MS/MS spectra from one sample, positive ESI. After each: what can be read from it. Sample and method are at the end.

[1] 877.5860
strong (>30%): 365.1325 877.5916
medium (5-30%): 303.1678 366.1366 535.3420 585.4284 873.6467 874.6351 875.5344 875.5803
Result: No annotation. Observed at 450 s.

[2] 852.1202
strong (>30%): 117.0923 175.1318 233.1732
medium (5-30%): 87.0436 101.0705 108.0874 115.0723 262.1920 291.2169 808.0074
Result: By mass alone: 101.0705 C4H9N2O+, 87.0436 C4H7O2+. Observed at 546 s.

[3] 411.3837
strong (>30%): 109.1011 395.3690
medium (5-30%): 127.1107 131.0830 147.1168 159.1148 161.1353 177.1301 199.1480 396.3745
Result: Tentative composition C26H51O3+. Observed at 501 s.

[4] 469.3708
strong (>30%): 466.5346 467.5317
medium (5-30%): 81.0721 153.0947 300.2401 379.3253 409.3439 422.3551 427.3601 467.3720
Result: Neutral losses: C2H2O to 427.3601. Observed at 461 s.

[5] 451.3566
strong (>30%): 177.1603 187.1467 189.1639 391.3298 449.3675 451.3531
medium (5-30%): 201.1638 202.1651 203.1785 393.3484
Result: Ion formula C31H47O2+; adduct and structure open. Observed at 475 s.

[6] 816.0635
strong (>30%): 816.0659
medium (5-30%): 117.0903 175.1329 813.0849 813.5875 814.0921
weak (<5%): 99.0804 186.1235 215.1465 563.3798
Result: By mass alone: 99.0804 C6H11O+. Observed at 521 s.

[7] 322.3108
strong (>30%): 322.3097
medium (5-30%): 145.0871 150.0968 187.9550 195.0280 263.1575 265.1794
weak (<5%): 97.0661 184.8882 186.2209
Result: Tentative composition C21H40NO+. This scan alone may not settle the call. Observed at 489 s.

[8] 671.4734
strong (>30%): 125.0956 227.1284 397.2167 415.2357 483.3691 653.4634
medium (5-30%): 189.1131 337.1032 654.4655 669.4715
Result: Ion formula C37H67O10+; adduct and structure open. This scan alone may not settle the call. Observed at 487 s.

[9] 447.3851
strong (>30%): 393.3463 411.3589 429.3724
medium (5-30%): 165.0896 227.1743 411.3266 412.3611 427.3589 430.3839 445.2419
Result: Ion formula C29H51O3+; adduct and structure open. This scan alone may not settle the call. Observed at 451 s.
Chance of each structure for C29H50O3 [M+H]+: CCC(CCC(C)C1CCC2C3CC(=O)C4(O)CC(O)CCC4(C)C3CCC12C)C(C)C 0.09 | C=C(CCCC(C)C1CCC2C3CCC4(O)CC(O)CC(O)C4(C)C3CCC12C)C(C)C 0.05 | Nebrosteroid M, C=C(CCC(C)C1CCC2C1(C)CC(O)C1C3(C)CCC(O)C(C)C3CCC21O)C(C)C 0.04 | none of these 0.82
Fragment ions: m/z 165.0896 C10H13O2+ | m/z 411.3589 C29H47O+ loss of 2 H2O | m/z 429.3724 C29H49O2+ loss of H2O

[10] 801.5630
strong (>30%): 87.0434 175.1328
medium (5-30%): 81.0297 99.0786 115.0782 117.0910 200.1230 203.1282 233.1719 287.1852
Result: By mass alone: 117.0910 C6H13O2+, 87.0434 C4H7O2+. Observed at 542 s.

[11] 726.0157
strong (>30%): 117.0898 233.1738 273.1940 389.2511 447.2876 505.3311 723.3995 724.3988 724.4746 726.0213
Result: Unknown. Observed at 495 s.

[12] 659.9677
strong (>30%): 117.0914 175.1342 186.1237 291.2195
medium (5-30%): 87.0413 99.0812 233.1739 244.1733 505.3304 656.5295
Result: By mass alone: 117.0914 C6H13O2+. Observed at 469 s.

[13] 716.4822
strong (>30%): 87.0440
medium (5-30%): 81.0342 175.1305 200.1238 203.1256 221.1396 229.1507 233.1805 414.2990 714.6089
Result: By mass alone: 87.0440 C4H7O2+. Observed at 516 s.

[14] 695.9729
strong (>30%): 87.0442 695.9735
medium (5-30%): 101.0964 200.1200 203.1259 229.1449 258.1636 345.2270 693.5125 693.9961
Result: By mass alone: 101.0964 C6H13O+, 87.0442 C4H7O2+. Observed at 508 s.

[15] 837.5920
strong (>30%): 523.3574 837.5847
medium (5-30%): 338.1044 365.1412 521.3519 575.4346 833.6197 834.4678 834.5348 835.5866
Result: Unknown. Observed at 464 s.

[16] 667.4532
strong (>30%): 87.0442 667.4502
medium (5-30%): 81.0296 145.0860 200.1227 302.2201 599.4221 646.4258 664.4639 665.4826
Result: By mass alone: 145.0860 C7H13O3+, 87.0442 C4H7O2+. Observed at 496 s.

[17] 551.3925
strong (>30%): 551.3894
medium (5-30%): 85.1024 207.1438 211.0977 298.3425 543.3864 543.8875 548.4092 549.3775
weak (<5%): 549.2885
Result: Tentative composition C30H56NaO7+. This scan alone may not settle the call. Observed at 493 s.

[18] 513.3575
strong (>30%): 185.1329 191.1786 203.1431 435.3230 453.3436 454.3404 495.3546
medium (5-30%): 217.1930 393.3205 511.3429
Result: Ion formula C32H49O5+; adduct and structure open. Observed at 451 s.

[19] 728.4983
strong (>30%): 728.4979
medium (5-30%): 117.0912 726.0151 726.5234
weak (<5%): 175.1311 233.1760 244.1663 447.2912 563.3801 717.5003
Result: By mass alone: 117.0912 C6H13O2+. Observed at 492 s.

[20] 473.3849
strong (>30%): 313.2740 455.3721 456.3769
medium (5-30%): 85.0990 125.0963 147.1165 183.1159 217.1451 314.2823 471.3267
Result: Tentative composition C27H53O6+. Observed at 466 s.
Fragment ions: m/z 125.0963 C8H13O+ | m/z 147.1165 C11H15+ | m/z 183.1159 C14H15+ | m/z 313.2740 C19H37O3+ | m/z 455.3721 C27H51O5+ loss of H2O

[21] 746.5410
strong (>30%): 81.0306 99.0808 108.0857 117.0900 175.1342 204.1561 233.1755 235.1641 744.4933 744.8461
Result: By mass alone: 99.0808 C6H11O+. Observed at 543 s.

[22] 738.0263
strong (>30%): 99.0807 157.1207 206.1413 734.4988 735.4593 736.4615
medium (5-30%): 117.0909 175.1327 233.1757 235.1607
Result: By mass alone: 117.0909 C6H13O2+, 99.0807 C6H11O+. Observed at 545 s.

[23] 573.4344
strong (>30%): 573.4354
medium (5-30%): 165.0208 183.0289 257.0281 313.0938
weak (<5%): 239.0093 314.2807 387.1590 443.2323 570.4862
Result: Tentative composition C32H61O8+. This scan alone may not settle the call. Observed at 472 s.

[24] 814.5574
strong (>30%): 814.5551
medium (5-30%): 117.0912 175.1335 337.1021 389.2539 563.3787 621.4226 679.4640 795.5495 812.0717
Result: A weak lead: PS 36:0, C42H82NO10P, [M+Na]+. This scan alone may not settle the call. Observed at 529 s.
Fragment ions: m/z 117.0912 C6H13O2+ | m/z 389.2539 C20H37O7+ | m/z 621.4226 C34H63NaO6P+ | m/z 814.5551 precursor

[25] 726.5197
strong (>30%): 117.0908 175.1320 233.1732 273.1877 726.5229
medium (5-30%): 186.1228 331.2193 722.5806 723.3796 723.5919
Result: By mass alone: 117.0908 C6H13O2+. Observed at 493 s.

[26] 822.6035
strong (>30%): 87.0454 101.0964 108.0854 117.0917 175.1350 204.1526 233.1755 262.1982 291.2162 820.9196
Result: By mass alone: 101.0964 C6H13O+. Observed at 538 s.

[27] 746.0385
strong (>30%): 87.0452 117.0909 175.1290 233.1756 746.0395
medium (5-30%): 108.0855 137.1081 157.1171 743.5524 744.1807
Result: By mass alone: 117.0909 C6H13O2+. Observed at 544 s.

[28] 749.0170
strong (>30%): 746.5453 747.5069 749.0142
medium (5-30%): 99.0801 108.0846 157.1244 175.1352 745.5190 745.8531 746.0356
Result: No confident match or formula. Observed at 544 s.

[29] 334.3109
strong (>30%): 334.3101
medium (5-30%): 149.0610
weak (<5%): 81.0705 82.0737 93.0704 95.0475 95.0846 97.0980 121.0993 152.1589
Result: Tentative composition C22H40NO+. Observed at 461 s.

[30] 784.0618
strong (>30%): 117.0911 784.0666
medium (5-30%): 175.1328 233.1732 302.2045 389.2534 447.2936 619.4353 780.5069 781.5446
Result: By mass alone: 117.0911 C6H13O2+. Observed at 511 s.

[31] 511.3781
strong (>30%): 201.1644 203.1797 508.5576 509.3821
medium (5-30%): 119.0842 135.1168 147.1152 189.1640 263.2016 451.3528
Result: Tentative composition C33H51O4+. Observed at 475 s.

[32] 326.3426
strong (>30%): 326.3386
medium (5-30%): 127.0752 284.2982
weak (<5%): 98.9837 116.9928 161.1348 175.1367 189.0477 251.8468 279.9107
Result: Tentative composition C21H44NO+. This scan alone may not settle the call. Observed at 504 s.

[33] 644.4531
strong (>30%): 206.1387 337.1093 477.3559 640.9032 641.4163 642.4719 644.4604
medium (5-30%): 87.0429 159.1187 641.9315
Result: By mass alone: 87.0429 C4H7O2+. Observed at 519 s.

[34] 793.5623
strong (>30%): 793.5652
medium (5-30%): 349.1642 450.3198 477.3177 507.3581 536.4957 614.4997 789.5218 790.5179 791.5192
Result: Tentative composition C40H82NaO13+. This ion alone may not settle the call. Observed at 465 s.

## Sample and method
Sample origin: Homo sapiens
Acquired on: maXis
Study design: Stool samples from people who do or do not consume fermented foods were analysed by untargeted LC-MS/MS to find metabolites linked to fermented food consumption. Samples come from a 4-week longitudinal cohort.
Material: feces
Title: Danone fermentation study
Keywords: fecal, fermentation, fermented foods
